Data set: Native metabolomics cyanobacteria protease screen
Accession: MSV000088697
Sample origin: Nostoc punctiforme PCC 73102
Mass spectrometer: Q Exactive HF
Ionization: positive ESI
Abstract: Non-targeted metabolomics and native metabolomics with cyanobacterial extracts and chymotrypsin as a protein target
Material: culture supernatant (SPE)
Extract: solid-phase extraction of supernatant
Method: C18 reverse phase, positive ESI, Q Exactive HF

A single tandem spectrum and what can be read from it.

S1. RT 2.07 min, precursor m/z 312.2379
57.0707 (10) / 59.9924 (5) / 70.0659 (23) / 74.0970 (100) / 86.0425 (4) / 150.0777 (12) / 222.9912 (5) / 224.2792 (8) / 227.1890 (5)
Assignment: Small ions: 74.0970 C4H12N+. No confident formula. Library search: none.
